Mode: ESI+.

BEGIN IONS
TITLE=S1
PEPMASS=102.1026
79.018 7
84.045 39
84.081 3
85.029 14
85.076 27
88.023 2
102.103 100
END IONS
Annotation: Likely formula C4H11N3 ([M+H]+, ion C4H12N3+). RT = 27 s

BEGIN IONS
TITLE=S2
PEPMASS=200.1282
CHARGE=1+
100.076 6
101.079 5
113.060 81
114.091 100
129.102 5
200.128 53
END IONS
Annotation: Likely formula C10H17NO3 ([M+H]+, ion C10H18NO3+). RT = 29 s.
Annotated peaks: 100.076: C5H10NO+; 113.060: C6H9O2+ loss of C4H9NO; 114.091: C6H12NO+ loss of C4H6O2; 200.128: precursor
Ranked candidates for C10H17NO3 [M+H]+: 2-morpholin-4-ylethyl 2-methylprop-2-enoate, C=C(C)C(=O)OCCN1CCOCC1: 0.15; 2-morpholin-4-ylethyl but-2-enoate, CC=CC(=O)OCCN1CCOCC1: 0.10; none of these: 0.75

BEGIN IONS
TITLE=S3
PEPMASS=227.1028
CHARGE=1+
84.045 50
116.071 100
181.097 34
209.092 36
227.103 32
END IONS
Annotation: [M+H]+ of C10H14N2O4; a weak lead is PyroGlu-Pro, O=C1CCC(C(=O)N2CCCC2C(=O)O)N1 or something close to it. Class: Carboxylic acids and derivatives. RT = 34 s.
Annotated peaks: 84.045: C4H6NO+; 116.071: C5H10NO2+; 181.097: C9H13N2O2+ loss of CH2O2; 209.092: C10H13N2O3+ loss of H2O; 227.103: precursor
Ranked candidates for C10H14N2O4 [M+H]+: PyroGlu-Pro, O=C1CCC(C(=O)N2CCCC2C(=O)O)N1: 0.53; CC1=NC(C(=O)N2CCCC2C(=O)O)CO1: 0.05; Cyclo(Pro-Glu), O=C(O)CCC1NC(=O)C2CCCN2C1=O: 0.03; none of these: 0.39

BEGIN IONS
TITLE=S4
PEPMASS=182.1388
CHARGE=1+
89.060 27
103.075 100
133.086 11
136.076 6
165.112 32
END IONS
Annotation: Likely Triethylene glycol monomethyl ether, COCCOCCOCCO (C7H16O4, [M+NH4]+). RT = 37 s.
Annotated peaks: 89.060: C4H9O2+ loss of C3H11NO2; 103.075: C5H11O2+ from *CCOCCOC; 133.086: C6H13O3+ loss of CH7NO; 165.112: C7H17O4+ loss of NH3
Ranked candidates for C7H16O4 [M+NH4]+: Triethylene glycol monomethyl ether, COCCOCCOCCO: 0.80; none of these: 0.20

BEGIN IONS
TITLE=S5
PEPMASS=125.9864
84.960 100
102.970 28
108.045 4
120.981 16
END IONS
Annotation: Reads as calcium adduct ion (CaC3H4NO2+). RT = 38 s

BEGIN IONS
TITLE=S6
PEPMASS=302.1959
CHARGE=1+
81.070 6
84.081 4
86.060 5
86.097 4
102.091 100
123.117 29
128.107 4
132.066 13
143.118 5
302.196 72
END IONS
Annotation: [M+H]+ of C15H27NO5; best candidate, uncertain: CC1(C)CC(OC(=O)CCC(=O)O)CC(C)(C)N1CCO. RT = 41 s.
Annotated peaks: 81.070: C6H9+; 84.081: C5H10N+; 86.060: C4H8NO+; 86.097: C5H12N+; 102.091: C5H12NO+; 123.117: C9H15+; 128.107: C7H14NO+; 132.066: C5H10NO3+; 302.196: precursor
Ranked candidates for C15H27NO5 [M+H]+: CC1(C)CC(OC(=O)CCC(=O)O)CC(C)(C)N1CCO: 0.56; CC1(C)CC(O)CC(C)(C)N1CCOC(=O)CCC(=O)O: 0.07; CCON1C(C)(C)CC(OC(=O)CCC(=O)O)CC1(C)C: 0.03; none of these: 0.34

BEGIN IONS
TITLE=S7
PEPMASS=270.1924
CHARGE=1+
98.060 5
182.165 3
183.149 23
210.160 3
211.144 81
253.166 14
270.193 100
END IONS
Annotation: [M+H]+ of C12H23N5O2; a weak lead is cyclo(L-Leu-Arg), CC(C)CC1NC(=O)C(CCCNC(=N)N)NC1=O or something close to it. Class: Carboxylic acids and derivatives. RT = 42 s.
Annotated peaks: 98.060: C5H8NO+; 183.149: C10H19N2O+ loss of C2H5N3O; 211.144: C11H19N2O2+ loss of CH5N3; 253.166: C12H21N4O2+ loss of NH3; 270.193: precursor
Ranked candidates for C12H23N5O2 [M+H]+: cyclo(L-Leu-Arg), CC(C)CC1NC(=O)C(CCCNC(=N)N)NC1=O: 0.36; CCC(C)C1NC(=O)C(CCCNC(=N)N)NC1=O (in silico): 0.08; none of these: 0.56

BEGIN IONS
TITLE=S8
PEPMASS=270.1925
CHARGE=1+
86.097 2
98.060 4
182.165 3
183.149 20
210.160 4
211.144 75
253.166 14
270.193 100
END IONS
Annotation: [M+H]+ of C12H23N5O2; a weak lead is cyclo(L-Leu-Arg), CC(C)CC1NC(=O)C(CCCNC(=N)N)NC1=O or something close to it. RT = 48 s.
Annotated peaks: 98.060: C5H8NO+; 183.149: C10H19N2O+ loss of C2H5N3O; 210.160: C11H20N3O+ loss of CH4N2O; 211.144: C11H19N2O2+ loss of CH5N3; 253.166: C12H21N4O2+ loss of NH3; 270.193: precursor
Ranked candidates for C12H23N5O2 [M+H]+: cyclo(L-Leu-Arg), CC(C)CC1NC(=O)C(CCCNC(=N)N)NC1=O: 0.36; CCC(C)C1NC(=O)C(CCCNC(=N)N)NC1=O (in silico): 0.08; none of these: 0.56

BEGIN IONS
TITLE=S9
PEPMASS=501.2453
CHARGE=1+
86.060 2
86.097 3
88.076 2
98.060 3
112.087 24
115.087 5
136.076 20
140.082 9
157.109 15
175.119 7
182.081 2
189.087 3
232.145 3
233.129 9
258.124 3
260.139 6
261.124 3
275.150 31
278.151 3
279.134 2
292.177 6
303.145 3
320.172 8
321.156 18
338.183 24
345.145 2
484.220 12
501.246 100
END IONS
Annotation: Likely Arg-Tyr-Tyr, NC(N)=NCCCC(N)C(=O)NC(Cc1ccc(O)cc1)C(=O)NC(Cc1ccc(O)cc1)C(=O)O or a close isomer (C24H32N6O6, [M+H]+). RT = 48 s.
Annotated peaks: 86.060: C4H8NO+; 86.097: C5H12N+; 88.076: C4H10NO+; 98.060: C5H8NO+; 112.087: C5H10N3+; 115.087: C5H11N2O+; 136.076: C8H10NO+; 140.082: C6H10N3O+; 157.109: C6H13N4O+; 175.119: C6H15N4O2+; 182.081: C9H12NO3+; 189.087: C7H13N2O4+; 232.145: C13H18N3O+; 233.129: C13H17N2O2+; 258.124: C14H16N3O2+; 260.139: C14H18N3O2+; 261.124: C14H17N2O3+; 278.151: C14H20N3O3+; 279.134: C14H19N2O4+; 303.145: C15H19N4O3+; 320.172: C15H22N5O3+; 321.156: C15H21N4O4+; 338.183: C15H24N5O4+; 345.145: C18H21N2O5+; 484.220: C24H30N5O6+ loss of NH3; 501.246: precursor
Ranked candidates for C24H32N6O6 [M+H]+: Arg-Tyr-Tyr, NC(N)=NCCCC(N)C(=O)NC(Cc1ccc(O)cc1)C(=O)NC(Cc1ccc(O)cc1)C(=O)O: 0.73; Tyr-Arg-Tyr, NC(N)=NCCCC(NC(=O)C(N)Cc1ccc(O)cc1)C(=O)NC(Cc1ccc(O)cc1)C(=O)O: 0.05; none of these: 0.22

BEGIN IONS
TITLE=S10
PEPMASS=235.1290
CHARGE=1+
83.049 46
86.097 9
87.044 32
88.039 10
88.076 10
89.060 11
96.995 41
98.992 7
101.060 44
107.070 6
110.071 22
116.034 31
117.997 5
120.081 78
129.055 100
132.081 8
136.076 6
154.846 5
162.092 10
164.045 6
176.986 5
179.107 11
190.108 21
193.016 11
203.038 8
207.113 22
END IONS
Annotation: Ion formula probably C9H19N2O5+. Another ion of the same compound would help confirm this. RT = 53 s.
Annotated peaks: 83.049: C5H7O+; 86.097: C5H12N+; 87.044: C4H7O2+; 88.039: C3H6NO2+; 88.076: C4H10NO+; 89.060: C4H9O2+; 101.060: C5H9O2+; 107.070: C4H11O3+; 116.034: C4H6NO3+; 120.081: C8H10N+; 129.055: C6H9O3+; 136.076: C8H10NO+ loss of CH9NO4; 190.108: C8H16NO4+ loss of CH3NO

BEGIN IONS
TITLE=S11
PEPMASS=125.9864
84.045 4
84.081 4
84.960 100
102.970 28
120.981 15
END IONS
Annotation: Reads as calcium adduct ion (CaC3H4NO2+). RT = 55 s

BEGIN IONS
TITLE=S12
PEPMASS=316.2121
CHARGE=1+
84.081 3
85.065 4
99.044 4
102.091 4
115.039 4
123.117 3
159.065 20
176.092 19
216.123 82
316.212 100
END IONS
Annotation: [M+H]+ of C16H29NO5; best candidate, uncertain: COC(=O)CCC(=O)OCCN1C(C)(C)CC(O)CC1(C)C. RT = 61 s.
Annotated peaks: 84.081: C5H10N+; 85.065: C5H9O+; 99.044: C5H7O2+; 102.091: C5H12NO+; 115.039: C5H7O3+; 159.065: C7H11O4+; 176.092: C7H14NO4+; 216.123: C10H18NO4+; 316.212: precursor
Ranked candidates for C16H29NO5 [M+H]+: COC(=O)CCC(=O)OCCN1C(C)(C)CC(O)CC1(C)C: 0.66; C=C(CC(=O)OC)OOCCN1C(C)(C)CC(O)CC1(C)C: 0.06; COC(=O)CCC(=O)OCCN1C(C)(C)CCC(O)C1(C)C: 0.03; none of these: 0.25

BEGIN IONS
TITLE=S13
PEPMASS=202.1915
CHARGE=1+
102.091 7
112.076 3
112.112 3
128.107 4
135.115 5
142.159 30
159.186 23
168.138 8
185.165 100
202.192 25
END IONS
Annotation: [M+H]+ of C10H23N3O; best candidate, uncertain: 9-aminononylurea, NCCCCCCCCCNC(N)=O. RT = 62 s.
Annotated peaks: 102.091: C5H12NO+; 128.107: C7H14NO+ loss of C3H10N2; 142.159: C9H20N+ loss of CH4N2O; 159.186: C9H23N2+ loss of HNCO; 185.165: C10H21N2O+ loss of NH3; 202.192: precursor
Ranked candidates for C10H23N3O [M+H]+: 9-aminononylurea, NCCCCCCCCCNC(N)=O: 0.61; CC(CN)CC(C)(C)CCNC(N)=O (in silico): 0.03; none of these: 0.36

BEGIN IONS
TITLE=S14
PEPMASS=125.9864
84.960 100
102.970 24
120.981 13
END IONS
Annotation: Reads as calcium adduct ion (CaC3H4NO2+). RT = 62 s

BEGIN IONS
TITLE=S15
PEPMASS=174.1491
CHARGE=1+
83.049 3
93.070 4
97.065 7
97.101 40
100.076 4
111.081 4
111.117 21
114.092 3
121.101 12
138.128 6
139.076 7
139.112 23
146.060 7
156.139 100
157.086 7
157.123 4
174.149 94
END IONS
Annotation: [M+H]+ of C9H19NO2; best candidate, uncertain: 9-aminononanoic acid, NCCCCCCCCC(=O)O. RT = 66 s.
Annotated peaks: 97.065: C6H9O+ loss of C3H11NO; 97.101: C7H13+ loss of C2H7NO2; 100.076: C5H10NO+ loss of C4H10O; 111.081: C7H11O+ loss of C2H9NO; 111.117: C8H15+ loss of CH5NO2; 121.101: C9H13+ loss of 2 H2O + NH3; 138.128: C9H16N+ loss of 2 H2O; 139.112: C9H15O+ loss of H2O + NH3; 156.139: C9H18NO+ loss of H2O; 157.123: C9H17O2+ loss of NH3; 174.149: precursor
Ranked candidates for C9H19NO2 [M+H]+: 9-aminononanoic acid, NCCCCCCCCC(=O)O: 0.63; none of these: 0.37

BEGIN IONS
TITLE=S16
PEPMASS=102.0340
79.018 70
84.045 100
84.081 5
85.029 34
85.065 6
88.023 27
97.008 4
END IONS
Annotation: No confident formula. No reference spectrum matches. RT = 66 s

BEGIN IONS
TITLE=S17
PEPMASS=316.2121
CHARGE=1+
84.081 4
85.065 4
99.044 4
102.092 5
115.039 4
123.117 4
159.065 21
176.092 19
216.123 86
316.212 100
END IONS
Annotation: [M+H]+ of C16H29NO5; best candidate, uncertain: COC(=O)CCC(=O)OCCN1C(C)(C)CC(O)CC1(C)C. RT = 67 s.
Annotated peaks: 84.081: C5H10N+; 85.065: C5H9O+; 99.044: C5H7O2+; 102.092: C5H12NO+; 115.039: C5H7O3+; 123.117: C9H15+; 159.065: C7H11O4+; 176.092: C7H14NO4+; 216.123: C10H18NO4+; 316.212: precursor
Ranked candidates for C16H29NO5 [M+H]+: COC(=O)CCC(=O)OCCN1C(C)(C)CC(O)CC1(C)C: 0.66; C=C(CC(=O)OC)OOCCN1C(C)(C)CC(O)CC1(C)C: 0.06; COC(=O)CCC(=O)OCCN1C(C)(C)CCC(O)C1(C)C: 0.03; none of these: 0.25

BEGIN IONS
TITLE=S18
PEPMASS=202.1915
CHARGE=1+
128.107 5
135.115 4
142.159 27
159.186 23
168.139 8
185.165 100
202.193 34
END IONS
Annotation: [M+H]+ of C10H23N3O; best candidate, uncertain: 9-aminononylurea, NCCCCCCCCCNC(N)=O. RT = 68 s.
Annotated peaks: 128.107: C7H14NO+ loss of C3H10N2; 142.159: C9H20N+ loss of CH4N2O; 159.186: C9H23N2+ loss of HNCO; 185.165: C10H21N2O+ loss of NH3; 202.193: precursor
Ranked candidates for C10H23N3O [M+H]+: 9-aminononylurea, NCCCCCCCCCNC(N)=O: 0.61; CC(CN)CC(C)(C)CCNC(N)=O (in silico): 0.03; none of these: 0.36

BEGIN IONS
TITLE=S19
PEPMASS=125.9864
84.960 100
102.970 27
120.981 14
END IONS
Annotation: Reads as calcium adduct ion (CaC3H4NO2+). RT = 68 s

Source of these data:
Species: Homo sapiens
MS platform: Q Exactive
Method: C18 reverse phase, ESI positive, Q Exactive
Material: tooth powder
Clinical group: no disease reported
Extract: methanol-water (1:1)
Dataset: phase2 1000 teeth
Tags: Teeth, Stains
Accession: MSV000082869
